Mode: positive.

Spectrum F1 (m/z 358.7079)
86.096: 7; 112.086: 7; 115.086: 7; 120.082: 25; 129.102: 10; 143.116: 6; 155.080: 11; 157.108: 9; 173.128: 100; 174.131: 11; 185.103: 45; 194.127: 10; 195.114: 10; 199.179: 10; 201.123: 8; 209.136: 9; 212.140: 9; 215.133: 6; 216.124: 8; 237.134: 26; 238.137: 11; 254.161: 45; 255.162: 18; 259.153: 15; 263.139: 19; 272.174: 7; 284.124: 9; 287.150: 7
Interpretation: Small ions: 157.108 C6H13N4O+, 129.102 C6H13N2O+, 115.086 C5H11N2O+, 112.086 C5H10N3+, 86.096 C5H12N+. Retention 223 s.

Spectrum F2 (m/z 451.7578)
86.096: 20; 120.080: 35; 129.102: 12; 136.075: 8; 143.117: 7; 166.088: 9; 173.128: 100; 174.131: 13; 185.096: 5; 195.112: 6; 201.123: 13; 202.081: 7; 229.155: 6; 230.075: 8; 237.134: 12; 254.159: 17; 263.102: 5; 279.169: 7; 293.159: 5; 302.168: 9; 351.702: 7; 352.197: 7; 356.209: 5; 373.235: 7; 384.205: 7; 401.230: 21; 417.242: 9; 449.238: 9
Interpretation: Small ions: 120.080 C8H10N+, 86.096 C5H12N+. Possible markers: 120.080 (phenylalanine immonium), 86.096 (leucine or isoleucine immonium). Retention 223 s.

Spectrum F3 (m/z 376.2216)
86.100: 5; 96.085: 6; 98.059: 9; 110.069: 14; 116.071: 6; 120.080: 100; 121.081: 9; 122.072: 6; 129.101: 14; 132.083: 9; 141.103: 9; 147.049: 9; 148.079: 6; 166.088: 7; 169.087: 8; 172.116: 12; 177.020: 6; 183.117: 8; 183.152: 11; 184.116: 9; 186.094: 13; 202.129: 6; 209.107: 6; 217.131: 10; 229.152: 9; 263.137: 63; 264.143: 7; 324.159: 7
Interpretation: Ion formula probably C20H30N3O4+. Retention 230 s.

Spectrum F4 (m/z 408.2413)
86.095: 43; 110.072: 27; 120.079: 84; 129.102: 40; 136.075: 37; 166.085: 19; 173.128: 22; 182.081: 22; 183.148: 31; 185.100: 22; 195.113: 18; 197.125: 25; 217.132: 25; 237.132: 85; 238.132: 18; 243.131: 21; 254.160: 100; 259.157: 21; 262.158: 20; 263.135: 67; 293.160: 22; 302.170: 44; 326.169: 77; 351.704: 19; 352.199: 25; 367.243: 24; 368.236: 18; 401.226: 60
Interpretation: Small ions: 129.102 C6H13N2O+. Retention 232 s.

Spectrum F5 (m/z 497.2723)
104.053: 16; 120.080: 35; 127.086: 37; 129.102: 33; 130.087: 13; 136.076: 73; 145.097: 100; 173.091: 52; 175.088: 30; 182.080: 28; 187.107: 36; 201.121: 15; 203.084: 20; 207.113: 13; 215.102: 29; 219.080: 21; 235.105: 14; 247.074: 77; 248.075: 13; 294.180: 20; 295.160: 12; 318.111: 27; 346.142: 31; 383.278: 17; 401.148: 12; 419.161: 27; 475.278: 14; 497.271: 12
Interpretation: Small ions: 173.091 C7H13N2O3+, 145.097 C6H13N2O2+, 136.076 C8H10NO+, 120.080 C8H10N+. Possible markers: 136.076 (tyrosine immonium), 120.080 (phenylalanine immonium). Retention 239 s.

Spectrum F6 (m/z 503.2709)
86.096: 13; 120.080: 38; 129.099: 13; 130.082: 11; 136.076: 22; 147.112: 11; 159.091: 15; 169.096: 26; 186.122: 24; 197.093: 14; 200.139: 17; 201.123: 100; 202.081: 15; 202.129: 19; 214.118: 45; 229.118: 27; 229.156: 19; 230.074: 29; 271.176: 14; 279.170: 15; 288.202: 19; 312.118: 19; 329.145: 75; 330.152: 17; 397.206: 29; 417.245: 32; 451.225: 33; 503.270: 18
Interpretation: Small ions: 159.091 C10H11N2+, 147.112 C6H15N2O2+, 136.076 C8H10NO+, 120.080 C8H10N+, 86.096 C5H12N+. Possible markers: 136.076 (tyrosine immonium), 120.080 (phenylalanine immonium). Retention 240 s.

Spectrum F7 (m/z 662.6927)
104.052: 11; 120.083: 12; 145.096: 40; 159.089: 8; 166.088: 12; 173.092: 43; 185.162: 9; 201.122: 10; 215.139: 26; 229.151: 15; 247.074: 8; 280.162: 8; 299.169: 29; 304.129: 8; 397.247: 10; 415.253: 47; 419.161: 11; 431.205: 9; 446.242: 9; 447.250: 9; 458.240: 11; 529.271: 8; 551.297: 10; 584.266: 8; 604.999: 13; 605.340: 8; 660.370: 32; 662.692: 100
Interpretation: Small ions: 173.092 C7H13N2O3+, 145.096 C6H13N2O2+. Retention 241 s.

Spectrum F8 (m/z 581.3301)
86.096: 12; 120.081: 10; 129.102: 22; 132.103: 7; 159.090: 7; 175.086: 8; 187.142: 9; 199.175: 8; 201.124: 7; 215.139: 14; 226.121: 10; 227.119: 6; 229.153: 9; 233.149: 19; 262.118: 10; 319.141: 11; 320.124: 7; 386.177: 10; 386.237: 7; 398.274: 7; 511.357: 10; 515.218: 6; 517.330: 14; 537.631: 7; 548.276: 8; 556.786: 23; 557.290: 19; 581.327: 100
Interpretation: Small ions: 129.102 C6H13N2O+, 120.081 C8H10N+, 86.096 C5H12N+. Possible markers: 120.081 (phenylalanine immonium), 86.096 (leucine or isoleucine immonium). Retention 242 s.

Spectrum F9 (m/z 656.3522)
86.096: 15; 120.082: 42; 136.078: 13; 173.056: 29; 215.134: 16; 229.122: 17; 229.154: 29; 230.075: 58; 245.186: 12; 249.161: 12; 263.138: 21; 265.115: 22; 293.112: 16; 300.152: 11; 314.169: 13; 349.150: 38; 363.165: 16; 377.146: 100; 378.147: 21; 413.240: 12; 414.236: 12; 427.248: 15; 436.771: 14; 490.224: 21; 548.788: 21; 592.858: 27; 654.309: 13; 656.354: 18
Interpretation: Small ions: 86.096 C5H12N+. Retention 254 s.

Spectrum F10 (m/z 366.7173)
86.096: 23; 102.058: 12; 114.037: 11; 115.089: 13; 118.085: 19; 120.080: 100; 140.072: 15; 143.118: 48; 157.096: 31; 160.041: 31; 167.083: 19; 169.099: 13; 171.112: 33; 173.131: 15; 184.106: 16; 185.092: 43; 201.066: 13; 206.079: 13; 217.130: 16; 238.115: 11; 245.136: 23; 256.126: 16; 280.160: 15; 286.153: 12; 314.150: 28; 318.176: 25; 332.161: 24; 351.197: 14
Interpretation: Small ions: 143.118 C7H15N2O+, 120.080 C8H10N+, 118.085 C5H12NO2+, 86.096 C5H12N+. Possible markers: 120.080 (phenylalanine immonium), 86.096 (leucine or isoleucine immonium). Retention 256 s.

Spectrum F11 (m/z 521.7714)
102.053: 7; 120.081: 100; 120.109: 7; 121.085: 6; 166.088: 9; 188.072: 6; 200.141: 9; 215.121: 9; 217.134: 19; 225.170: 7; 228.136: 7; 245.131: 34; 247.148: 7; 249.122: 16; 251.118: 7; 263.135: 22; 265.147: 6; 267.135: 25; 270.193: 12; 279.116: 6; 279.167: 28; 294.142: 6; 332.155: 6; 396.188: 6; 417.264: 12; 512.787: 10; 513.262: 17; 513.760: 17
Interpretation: Small ions: 120.081 C8H10N+. Possible markers: 120.081 (phenylalanine immonium). Retention 271 s.

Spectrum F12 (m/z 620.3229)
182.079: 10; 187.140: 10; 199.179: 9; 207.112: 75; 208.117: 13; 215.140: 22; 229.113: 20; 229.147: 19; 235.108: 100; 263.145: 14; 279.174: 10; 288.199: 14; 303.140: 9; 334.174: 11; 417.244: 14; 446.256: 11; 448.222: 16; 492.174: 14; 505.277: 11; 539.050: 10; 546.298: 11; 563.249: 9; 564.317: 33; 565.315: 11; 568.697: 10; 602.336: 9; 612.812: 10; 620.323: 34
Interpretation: Neutral losses: C8H13NO5 to 417.244. Retention 275 s.

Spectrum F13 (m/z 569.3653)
120.081: 26 (C8H10N+); 129.101: 17; 159.094: 8; 166.089: 8; 183.113: 8 (C9H15N2O2+); 199.183: 10; 201.120: 29; 213.157: 14; 227.176: 28; 228.174: 14 (C16H22N+); 229.118: 33; 229.153: 100 (C11H21N2O3+); 230.158: 16; 231.170: 13 (C11H23N2O3+); 242.149: 20 (C11H20N3O3+); 276.133: 9 (C14H18N3O3+); 296.191: 7 (C10H26N5O5+); 297.203: 7 (C13H25N6O2+); 328.222: 9 (C16H30N3O4+); 340.258: 33; 341.257: 10; 342.204: 26 (C18H30O6+•); 355.232: 9 (C17H31N4O4+); 439.332: 13; 440.324: 26; 456.313: 18; 470.265: 18; 555.389: 14
Interpretation: Ion formula probably C27H49N6O7+. This scan alone may not settle the call. Confidence 0.80. Retention 277 s.

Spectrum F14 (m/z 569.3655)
86.097: 4 (C5H12N+); 129.102: 14 (C6H13N2O+); 183.149: 5 (C10H19N2O+); 201.123: 43 (C9H17N2O3+); 214.157: 4; 225.124: 3; 228.170: 8 (C11H22N3O2+); 229.117: 42 (C10H17N2O4+); 229.154: 100 (C11H21N2O3+); 230.122: 5; 230.156: 16; 242.149: 17 (C11H20N3O3+); 327.237: 6 (C16H31N4O3+); 328.226: 8 (C21H30NO2+); 341.218: 8 (C16H29N4O4+); 341.252: 4; 342.202: 14 (C16H28N3O5+); 355.234: 8 (C17H31N4O4+); 389.760: 5; 440.322: 17 (C22H42N5O4+ loss of C5H7NO3); 441.328: 5 (C19H45N4O7+ loss of C8H4N2); 455.305: 5; 456.318: 10 (C22H42N5O5+ loss of C5H7NO2); 469.312: 5 (C22H41N6O5+ loss of C5H8O2); 470.261: 13 (C21H36N5O7+ loss of C6H13N); 471.263: 4; 551.357: 7; 555.386: 9
Interpretation: Ion formula probably C27H49N6O7+. This scan alone may not settle the call. Confidence 0.76. Retention 279 s.

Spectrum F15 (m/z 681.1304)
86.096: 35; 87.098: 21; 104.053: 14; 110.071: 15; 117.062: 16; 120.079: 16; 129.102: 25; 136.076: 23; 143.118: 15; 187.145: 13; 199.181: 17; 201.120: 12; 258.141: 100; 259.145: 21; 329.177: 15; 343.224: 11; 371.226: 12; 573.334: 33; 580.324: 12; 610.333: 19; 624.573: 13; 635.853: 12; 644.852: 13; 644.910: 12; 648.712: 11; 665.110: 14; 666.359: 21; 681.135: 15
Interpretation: Small ions: 129.102 C6H13N2O+, 110.071 C5H8N3+, 86.096 C5H12N+. Possible markers: 110.071 (histidine immonium), 86.096 (leucine or isoleucine immonium). Retention 323 s.

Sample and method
Sample origin: Homo sapiens
Acquired on: maXis
Study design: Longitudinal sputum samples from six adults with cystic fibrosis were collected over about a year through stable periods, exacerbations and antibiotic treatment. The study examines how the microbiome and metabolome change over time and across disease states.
Material: sputum
Method: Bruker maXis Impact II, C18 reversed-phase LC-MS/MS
Extract: ethyl acetate and methanol
Clinical group: cystic fibrosis
Study: Longitudinal CF Sputum Samples
